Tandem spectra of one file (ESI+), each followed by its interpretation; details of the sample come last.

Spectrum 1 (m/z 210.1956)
    138.128 : 100 C9H16N+ loss of C3H8N2
    138.834 : 12
    153.158 : 19
Likely formula C12H23N3 ([M+H]+, ion C12H24N3+). (p = 0.84). Observed at 88.5 min.

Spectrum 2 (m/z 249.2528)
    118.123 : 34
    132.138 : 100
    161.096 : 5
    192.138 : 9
Low-mass fragments fit 132.138 C7H18NO+, 118.123 C6H16NO+. No confident formula. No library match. Observed at 88.6 min.

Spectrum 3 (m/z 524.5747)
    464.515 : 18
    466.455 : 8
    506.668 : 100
Tentative composition C35H74NO+. Observed at 88.7 min.

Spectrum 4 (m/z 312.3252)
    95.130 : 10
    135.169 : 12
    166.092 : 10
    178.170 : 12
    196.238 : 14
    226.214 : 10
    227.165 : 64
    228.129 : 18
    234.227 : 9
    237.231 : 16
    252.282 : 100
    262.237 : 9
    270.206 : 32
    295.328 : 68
Tentative composition C20H42NO+. Some main peaks are unassigned, so the spectrum may be mixed. Observed at 88.7 min.

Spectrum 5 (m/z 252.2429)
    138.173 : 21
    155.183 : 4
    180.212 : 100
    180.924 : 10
Composition C15H30N3+; not identified further. A better scan would help confirm this. Some main peaks are unassigned, so the spectrum may be mixed. Observed at 88.7 min.

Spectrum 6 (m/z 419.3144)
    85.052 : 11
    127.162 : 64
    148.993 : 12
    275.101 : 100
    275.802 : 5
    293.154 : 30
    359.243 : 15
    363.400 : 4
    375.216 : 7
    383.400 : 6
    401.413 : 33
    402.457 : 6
Tentative composition C26H43O4+. A better scan would help confirm this. Some main peaks are unassigned, so the spectrum may be mixed. Observed at 88.7 min.

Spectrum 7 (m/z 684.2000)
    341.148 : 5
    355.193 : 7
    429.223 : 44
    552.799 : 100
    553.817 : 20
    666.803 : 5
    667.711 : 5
Reads as siloxane background ion. A better scan would help confirm this. (p = 0.93). Observed at 88.8 min.

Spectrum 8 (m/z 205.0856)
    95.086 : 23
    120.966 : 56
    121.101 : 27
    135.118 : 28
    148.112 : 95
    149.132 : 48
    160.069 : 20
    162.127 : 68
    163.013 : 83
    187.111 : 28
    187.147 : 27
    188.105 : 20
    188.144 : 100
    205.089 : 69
Low-mass fragments fit 95.086 C7H11+. No confident formula. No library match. Observed at 88.8 min.

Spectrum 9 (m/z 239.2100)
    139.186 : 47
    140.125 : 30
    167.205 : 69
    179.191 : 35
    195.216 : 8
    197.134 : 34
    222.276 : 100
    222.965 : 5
Composition C14H27N2O+; not identified further. A better scan would help confirm this. Some main peaks are unassigned, so the spectrum may be mixed. Observed at 88.9 min.

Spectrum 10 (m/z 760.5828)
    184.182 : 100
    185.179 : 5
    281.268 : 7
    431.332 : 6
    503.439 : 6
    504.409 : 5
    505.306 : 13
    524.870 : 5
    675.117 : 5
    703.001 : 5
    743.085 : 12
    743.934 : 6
Composition C42H83NO8P+; not identified further. Class: Glycerophospholipids. A better scan would help confirm this. (p = 0.93). Observed at 88.9 min.

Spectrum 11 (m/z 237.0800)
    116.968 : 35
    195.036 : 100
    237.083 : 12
Probably not a sample metabolite as such: calcium adduct ion, CaC8H21O3S+. (p = 0.93). Observed at 88.9 min.

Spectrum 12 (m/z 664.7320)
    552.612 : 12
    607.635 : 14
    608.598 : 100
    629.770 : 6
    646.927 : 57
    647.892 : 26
Reads as inorganic or metal-containing ion. A better scan would help confirm this. (p = 0.78). Observed at 89.1 min.

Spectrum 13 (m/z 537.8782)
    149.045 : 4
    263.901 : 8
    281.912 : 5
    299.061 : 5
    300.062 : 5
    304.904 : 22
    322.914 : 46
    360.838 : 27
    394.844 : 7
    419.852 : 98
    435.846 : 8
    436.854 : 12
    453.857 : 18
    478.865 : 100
Reads as inorganic or metal-containing ion. (p = 0.80). Observed at 89.1 min.

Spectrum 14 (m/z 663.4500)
    439.203 : 4 C26H32O4P+
    495.265 : 71 C30H40O4P+ loss of C12H24
    551.328 : 100 C34H48O4P+ loss of C8H16
    607.390 : 53 C38H56O4P+ loss of C4H8
    663.454 : 12 C42H64O4P+ precursor
Likely Tris(2,4-di-tert-butylphenyl)phosphate, CC(C)(C)c1ccc(OP(=O)(Oc2ccc(C(C)(C)C)cc2C(C)(C)C)Oc2ccc(C(C)(C)C)cc2C(C)(C)C)c(C(C)(C)C)c1 (C42H63O4P, [M+H]+). Class: Organic phosphoric acids and derivatives. (p = 0.80). Observed at 89.1 min.
Chance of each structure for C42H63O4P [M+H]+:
Tris(2,4-di-tert-butylphenyl)phosphate, CC(C)(C)c1ccc(OP(=O)(Oc2ccc(C(C)(C)C)cc2C(C)(C)C)Oc2ccc(C(C)(C)C)cc2C(C)(C)C)c(C(C)(C)C)c1, p=0.80
tris(3,5-ditert-butylphenyl) phosphate, CC(C)(C)c1cc(OP(=O)(Oc2cc(C(C)(C)C)cc(C(C)(C)C)c2)Oc2cc(C(C)(C)C)cc(C(C)(C)C)c2)cc(C(C)(C)C)c1, p=0.04
something else, p=0.16

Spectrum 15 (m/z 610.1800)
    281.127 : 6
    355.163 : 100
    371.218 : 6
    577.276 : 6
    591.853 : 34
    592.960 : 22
Reads as siloxane background ion. A better scan would help confirm this. (p = 0.82). Observed at 89.1 min.

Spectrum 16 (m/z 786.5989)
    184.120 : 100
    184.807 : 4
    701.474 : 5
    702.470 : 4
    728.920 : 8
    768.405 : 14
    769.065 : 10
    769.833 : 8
Tentative composition C44H85NO8P+. Some main peaks are unassigned, so the spectrum may be mixed. Observed at 89.1 min.

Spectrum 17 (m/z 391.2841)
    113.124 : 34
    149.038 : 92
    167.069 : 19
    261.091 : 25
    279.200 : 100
Tentative composition C24H39O4+. A better scan would help confirm this. Some main peaks are unassigned, so the spectrum may be mixed. Observed at 89.2 min.

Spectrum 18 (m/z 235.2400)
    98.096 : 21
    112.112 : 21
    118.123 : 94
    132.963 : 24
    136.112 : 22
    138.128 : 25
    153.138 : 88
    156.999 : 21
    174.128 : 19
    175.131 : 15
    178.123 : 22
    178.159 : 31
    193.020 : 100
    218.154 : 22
The ion at 118.123 would be the monomer if this is a proton-bound dimer. No confident formula. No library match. Observed at 89.2 min.

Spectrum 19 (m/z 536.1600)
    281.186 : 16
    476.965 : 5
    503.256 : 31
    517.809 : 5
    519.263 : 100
Reads as siloxane background ion. A better scan would help confirm this. (p = 0.93). Observed at 89.3 min.

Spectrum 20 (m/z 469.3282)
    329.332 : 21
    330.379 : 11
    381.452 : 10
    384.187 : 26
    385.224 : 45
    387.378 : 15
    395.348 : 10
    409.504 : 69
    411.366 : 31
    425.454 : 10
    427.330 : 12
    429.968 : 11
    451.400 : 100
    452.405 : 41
Tentative composition C28H46NaO4+. A better scan would help confirm this. Observed at 89.4 min.

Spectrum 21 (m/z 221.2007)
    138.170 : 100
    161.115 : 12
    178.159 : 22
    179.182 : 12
Tentative composition C14H25N2+. Another ion of the same compound would help confirm this. Some main peaks are unassigned, so the spectrum may be mixed. Observed at 89.4 min.

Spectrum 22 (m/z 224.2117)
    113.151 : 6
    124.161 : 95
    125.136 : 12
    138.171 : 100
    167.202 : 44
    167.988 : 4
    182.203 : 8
Composition C13H26N3+; not identified further. A better scan would help confirm this. Some main peaks are unassigned, so the spectrum may be mixed. Observed at 89.5 min.

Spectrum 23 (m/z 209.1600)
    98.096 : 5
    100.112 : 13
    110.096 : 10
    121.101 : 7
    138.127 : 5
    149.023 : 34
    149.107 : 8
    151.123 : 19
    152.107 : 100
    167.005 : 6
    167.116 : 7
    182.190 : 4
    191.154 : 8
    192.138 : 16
No confident formula. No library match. Observed at 89.6 min.

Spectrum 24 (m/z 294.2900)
    98.096 : 4 C6H12N+ loss of C12H24N2
    100.112 : 5 C6H14N+ loss of C12H22N2
    140.143 : 100 C9H18N+ loss of C9H18N2
    180.174 : 16 C12H22N+ loss of C6H14N2
    182.190 : 37 C12H24N+ loss of C6H12N2
    195.185 : 61 C12H23N2+ loss of C6H13N
    237.232 : 27 C15H29N2+ loss of C3H7N
    294.291 : 44 C18H36N3+ precursor
Likely formula C18H35N3 ([M+H]+, ion C18H36N3+). (p = 0.87). Observed at 89.6 min.

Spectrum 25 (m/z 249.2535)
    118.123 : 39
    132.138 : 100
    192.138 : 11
Low-mass fragments fit 132.138 C7H18NO+, 118.123 C6H16NO+. No confident formula. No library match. Observed at 89.6 min.

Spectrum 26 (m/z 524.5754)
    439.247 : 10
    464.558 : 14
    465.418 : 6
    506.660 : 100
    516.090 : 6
Tentative composition C35H74NO+. Observed at 89.7 min.

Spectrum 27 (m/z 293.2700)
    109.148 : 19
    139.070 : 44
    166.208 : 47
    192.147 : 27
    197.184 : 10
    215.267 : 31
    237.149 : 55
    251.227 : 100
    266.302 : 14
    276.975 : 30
Composition C17H33N4+; not identified further. A better scan would help confirm this. Observed at 89.7 min.

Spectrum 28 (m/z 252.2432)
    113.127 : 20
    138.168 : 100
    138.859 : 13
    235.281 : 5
Composition C15H30N3+; not identified further. A better scan would help confirm this. Some main peaks are unassigned, so the spectrum may be mixed. Observed at 89.8 min.

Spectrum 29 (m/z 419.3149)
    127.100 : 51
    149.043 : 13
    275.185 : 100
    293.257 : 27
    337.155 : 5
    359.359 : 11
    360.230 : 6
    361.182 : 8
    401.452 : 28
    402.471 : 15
Tentative composition C26H43O4+. A better scan would help confirm this. Some main peaks are unassigned, so the spectrum may be mixed. Observed at 89.8 min.

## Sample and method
Organism or sample type: Homo sapiens
Mass spectrometer: LTQ Orbitrap Velos
Run details: treatment: mock infection; material: primary human airway epithelial cells; time: 36 h; method: lipidomics LC-MS/MS positive mode, HSS T3 column, LTQ Orbitrap Velos
Dataset: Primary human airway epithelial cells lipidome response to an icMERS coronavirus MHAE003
